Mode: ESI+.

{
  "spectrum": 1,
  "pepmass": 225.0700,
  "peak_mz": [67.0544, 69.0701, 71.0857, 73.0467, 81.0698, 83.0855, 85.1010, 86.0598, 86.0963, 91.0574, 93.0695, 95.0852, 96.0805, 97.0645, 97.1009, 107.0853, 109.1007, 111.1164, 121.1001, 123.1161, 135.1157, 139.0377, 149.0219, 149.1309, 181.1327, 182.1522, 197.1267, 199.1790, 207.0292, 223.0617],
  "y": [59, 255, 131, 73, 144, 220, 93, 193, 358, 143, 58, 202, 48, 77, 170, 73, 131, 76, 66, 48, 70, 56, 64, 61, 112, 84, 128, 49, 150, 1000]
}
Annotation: Low-mass fragments fit 121.1001 C9H13+, 109.1007 C8H13+, 107.0853 C8H11+, 97.0645 C6H9O+, 95.0852 C7H11+, 93.0695 C7H9+, 86.0598 C4H8NO+, 83.0855 C6H11+, 81.0698 C6H9+, 71.0857 C5H11+, 69.0701 C5H9+, 67.0544 C5H7+. No confident formula. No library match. It comes off at 62 s.

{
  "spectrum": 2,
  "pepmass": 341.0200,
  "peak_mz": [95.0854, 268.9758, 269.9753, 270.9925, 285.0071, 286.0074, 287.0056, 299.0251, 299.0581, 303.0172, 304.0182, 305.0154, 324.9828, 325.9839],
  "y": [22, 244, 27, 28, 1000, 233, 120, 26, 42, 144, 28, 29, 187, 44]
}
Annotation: Reads as siloxane background ion. It comes off at 63 s.

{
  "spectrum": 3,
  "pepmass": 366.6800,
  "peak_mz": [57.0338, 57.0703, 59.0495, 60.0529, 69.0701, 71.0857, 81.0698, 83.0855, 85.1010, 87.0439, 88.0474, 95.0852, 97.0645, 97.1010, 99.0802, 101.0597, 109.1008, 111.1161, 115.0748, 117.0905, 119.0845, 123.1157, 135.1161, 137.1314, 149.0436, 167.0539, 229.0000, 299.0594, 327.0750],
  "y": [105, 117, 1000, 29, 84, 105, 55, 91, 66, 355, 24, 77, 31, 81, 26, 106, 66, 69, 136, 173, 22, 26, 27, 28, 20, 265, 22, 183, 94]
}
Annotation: Low-mass fragments fit 117.0905 C6H13O2+, 115.0748 C6H11O2+, 111.1161 C8H15+, 109.1008 C8H13+, 101.0597 C5H9O2+, 97.1010 C7H13+, 95.0852 C7H11+, 87.0439 C4H7O2+, 85.1010 C6H13+, 83.0855 C6H11+, 81.0698 C6H9+, 71.0857 C5H11+, 69.0701 C5H9+, 57.0338 C3H5O+. No confident formula. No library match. It comes off at 64 s.

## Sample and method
Sample origin: Theonella swinhoei
Mass spectrometer: Q Exactive
Sample metadata: strain: yellow chemotype
Data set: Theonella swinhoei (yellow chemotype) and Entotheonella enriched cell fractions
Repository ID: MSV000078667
